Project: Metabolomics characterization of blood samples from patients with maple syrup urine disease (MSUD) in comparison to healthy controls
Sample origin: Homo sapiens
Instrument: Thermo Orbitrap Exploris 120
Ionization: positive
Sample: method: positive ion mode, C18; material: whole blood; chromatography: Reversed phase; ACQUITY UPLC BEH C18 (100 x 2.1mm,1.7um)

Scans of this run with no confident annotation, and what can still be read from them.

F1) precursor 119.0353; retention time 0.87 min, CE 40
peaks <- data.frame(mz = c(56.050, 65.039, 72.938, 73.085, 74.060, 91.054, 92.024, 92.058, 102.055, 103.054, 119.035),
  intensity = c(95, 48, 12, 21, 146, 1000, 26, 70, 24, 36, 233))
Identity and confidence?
Low-mass fragments fit 56.050 C3H6N+. The spectrum may be mixed.

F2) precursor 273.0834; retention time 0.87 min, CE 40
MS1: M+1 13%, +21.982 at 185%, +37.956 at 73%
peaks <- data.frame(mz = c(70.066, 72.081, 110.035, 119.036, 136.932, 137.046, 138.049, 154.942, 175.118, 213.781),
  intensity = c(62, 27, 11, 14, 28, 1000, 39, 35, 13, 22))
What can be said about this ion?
Ion formula probably C10H9N8O2+. (p = 0.77).
Annotated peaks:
137.046 = C5H5N4O+

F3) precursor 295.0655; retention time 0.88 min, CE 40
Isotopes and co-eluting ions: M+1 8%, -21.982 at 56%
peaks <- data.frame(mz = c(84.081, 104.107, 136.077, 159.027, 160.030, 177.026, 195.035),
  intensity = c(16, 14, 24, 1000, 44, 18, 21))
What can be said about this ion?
Ion formula probably C10H8N8NaO2+. (p = 0.76).
Annotated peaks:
159.027 = C5H4N4NaO+

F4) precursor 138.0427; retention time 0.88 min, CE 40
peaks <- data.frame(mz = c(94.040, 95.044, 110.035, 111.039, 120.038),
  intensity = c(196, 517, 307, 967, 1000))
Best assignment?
Low-mass fragments fit 110.035 C4H4N3O+, 94.040 C4H4N3+. The spectrum may be mixed.

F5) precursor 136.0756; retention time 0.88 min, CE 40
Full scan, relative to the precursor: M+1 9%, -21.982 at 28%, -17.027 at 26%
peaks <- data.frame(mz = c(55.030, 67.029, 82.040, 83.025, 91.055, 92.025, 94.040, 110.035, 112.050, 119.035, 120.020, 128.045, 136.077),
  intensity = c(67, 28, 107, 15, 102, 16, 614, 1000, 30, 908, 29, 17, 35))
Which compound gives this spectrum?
Ion formula C8H10NO+; adduct and structure open. A better scan would help confirm this. Much of the strong signal is not assigned to this ion.

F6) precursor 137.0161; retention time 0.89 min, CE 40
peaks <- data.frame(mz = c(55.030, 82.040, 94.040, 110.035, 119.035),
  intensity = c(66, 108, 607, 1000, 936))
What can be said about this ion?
Unassigned. The spectrum may be mixed.

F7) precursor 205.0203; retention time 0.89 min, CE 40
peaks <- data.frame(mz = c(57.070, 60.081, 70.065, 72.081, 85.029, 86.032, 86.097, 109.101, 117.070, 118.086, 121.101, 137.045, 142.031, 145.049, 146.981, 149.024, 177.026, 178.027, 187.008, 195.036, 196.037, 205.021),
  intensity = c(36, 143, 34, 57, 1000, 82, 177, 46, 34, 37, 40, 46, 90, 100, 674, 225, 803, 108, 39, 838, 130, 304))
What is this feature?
Precursor loses CO to 177.026.

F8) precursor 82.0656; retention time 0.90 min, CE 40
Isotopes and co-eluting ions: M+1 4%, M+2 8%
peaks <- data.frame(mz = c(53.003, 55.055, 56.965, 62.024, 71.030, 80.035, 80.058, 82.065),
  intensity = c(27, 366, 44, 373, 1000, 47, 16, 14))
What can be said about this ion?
Precursor loses HCN to 55.055. Low-mass fragments fit 55.055 C4H7+.

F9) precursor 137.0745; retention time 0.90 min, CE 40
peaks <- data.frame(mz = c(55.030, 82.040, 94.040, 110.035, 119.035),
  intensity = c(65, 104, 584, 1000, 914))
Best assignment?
No confident match or formula. The spectrum may be mixed.

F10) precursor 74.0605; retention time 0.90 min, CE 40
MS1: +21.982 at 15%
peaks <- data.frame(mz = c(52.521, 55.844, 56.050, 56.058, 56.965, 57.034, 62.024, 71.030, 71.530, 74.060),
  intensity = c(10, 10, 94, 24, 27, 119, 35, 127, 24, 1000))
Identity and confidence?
Ion C3H8NO+, likely [M+H]+ of C3H7NO; structure open.

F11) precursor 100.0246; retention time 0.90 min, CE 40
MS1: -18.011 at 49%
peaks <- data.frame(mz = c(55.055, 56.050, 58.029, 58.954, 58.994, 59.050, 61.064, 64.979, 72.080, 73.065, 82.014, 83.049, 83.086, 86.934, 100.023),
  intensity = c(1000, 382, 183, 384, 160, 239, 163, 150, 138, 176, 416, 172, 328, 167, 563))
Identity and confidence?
Precursor loses H2O to 82.014.

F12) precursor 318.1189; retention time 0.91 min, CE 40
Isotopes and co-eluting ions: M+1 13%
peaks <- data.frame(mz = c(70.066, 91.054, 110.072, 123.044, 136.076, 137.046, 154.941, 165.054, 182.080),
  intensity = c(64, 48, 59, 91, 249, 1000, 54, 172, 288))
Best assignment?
Low-mass fragments fit 137.046 C5H5N4O+, 136.076 C8H10NO+, 110.072 C5H8N3+, 70.066 C4H8N+. Formula candidates: C14H16N5O4+ (score 0.14, explains 80%); C14H24NO3S2+ (score 0.13, explains 59%).

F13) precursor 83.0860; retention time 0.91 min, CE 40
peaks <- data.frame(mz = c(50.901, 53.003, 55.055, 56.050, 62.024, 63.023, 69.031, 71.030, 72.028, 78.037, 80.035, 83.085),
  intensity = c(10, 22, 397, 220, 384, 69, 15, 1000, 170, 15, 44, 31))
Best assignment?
Precursor loses C2H4 to 55.055. Low-mass fragments fit 55.055 C4H7+. The spectrum may be mixed.

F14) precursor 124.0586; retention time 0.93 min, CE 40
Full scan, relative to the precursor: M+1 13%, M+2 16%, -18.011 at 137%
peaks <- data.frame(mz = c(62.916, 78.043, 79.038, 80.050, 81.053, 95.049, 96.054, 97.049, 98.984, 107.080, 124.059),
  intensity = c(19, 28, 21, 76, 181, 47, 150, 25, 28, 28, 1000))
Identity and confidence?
Ion formula probably C6H7N2O+. What was isolated is the M+1 isotope of that ion.

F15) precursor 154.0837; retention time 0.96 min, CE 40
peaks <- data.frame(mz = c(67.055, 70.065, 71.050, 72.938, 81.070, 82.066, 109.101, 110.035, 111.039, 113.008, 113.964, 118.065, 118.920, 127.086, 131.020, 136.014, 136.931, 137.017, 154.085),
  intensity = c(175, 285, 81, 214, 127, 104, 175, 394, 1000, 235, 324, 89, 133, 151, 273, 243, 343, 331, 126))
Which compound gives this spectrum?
Ion formula C6H13NNaO2+; adduct and structure open. This ion alone may not settle the call. The spectrum may be mixed.

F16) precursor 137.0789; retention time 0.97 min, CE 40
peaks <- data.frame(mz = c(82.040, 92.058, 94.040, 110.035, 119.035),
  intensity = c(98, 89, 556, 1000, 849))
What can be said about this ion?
Ion formula C8H10NO+; adduct and structure open. What was isolated is the M+1 isotope of that ion. The spectrum may be mixed.

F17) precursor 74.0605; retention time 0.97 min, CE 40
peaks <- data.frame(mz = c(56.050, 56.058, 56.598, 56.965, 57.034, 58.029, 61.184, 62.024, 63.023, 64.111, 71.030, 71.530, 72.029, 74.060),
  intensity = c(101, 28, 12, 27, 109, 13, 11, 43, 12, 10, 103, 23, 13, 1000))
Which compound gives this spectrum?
Ion C3H8NO+, likely [M+H]+ of C3H7NO; structure open.

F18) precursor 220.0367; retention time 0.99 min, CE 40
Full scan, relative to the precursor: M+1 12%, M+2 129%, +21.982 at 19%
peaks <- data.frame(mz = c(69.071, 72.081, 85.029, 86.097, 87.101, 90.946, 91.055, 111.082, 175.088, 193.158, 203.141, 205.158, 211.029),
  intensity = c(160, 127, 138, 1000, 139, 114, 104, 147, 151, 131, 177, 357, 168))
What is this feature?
Ion formula C9H11KNO3+; adduct and structure open. This ion alone may not settle the call. Much of the strong signal is not assigned to this ion.

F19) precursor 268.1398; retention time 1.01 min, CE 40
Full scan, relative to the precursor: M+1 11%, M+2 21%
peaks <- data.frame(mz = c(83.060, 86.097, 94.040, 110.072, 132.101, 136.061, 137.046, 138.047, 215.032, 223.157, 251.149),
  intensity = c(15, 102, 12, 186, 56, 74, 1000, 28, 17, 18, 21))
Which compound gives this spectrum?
Ion C11H18N5O3+, likely [M+H]+ of C11H17N5O3; structure open. Likely class: Carboxylic acids and derivatives. A better scan would help confirm this. (p = 0.84).
Annotated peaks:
86.097 = C5H12N+
110.072 = C5H8N3+
132.101 = C6H14NO2+
136.061 = C5H6N5+
137.046 = C5H5N4O+

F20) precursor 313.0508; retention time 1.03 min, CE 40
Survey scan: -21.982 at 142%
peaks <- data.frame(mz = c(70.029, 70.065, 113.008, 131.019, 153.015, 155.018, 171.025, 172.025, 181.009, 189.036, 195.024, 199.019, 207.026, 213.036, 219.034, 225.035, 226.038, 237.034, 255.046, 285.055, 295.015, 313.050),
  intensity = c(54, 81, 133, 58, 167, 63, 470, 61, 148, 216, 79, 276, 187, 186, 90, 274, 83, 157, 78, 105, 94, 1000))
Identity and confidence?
Precursor loses C5H8O4 to 181.009. Low-mass fragments fit 70.065 C4H8N+.

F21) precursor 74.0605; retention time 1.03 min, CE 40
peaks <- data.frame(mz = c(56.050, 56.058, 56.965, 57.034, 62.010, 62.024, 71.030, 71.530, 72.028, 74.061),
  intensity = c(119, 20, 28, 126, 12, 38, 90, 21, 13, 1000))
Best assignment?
Ion C3H8NO+, likely [M+H]+ of C3H7NO; structure open. (p = 0.75) The spectrum may be mixed.
Annotated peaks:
56.050 = C3H6N+ loss of H2O
57.034 = C3H5O+ loss of NH3
74.061 = C3H8NO+ (precursor)
Ranked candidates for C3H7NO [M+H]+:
Propanamide, CCC(N)=O: 0.32
Aminoacetone, CC(=O)CN: 0.12
N-Methylacetamide, CNC(C)=O: 0.09
Acetone oxime, CC(C)=NO: 0.06
3-Aminopropanal, NCCC=O: 0.04
other: 0.37

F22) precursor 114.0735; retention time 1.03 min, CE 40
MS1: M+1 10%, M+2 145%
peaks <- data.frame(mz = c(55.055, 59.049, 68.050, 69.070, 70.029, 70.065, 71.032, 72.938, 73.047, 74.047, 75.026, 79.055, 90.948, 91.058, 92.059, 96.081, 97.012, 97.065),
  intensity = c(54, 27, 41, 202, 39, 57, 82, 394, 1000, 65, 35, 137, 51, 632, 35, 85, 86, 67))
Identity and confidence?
Unassigned.
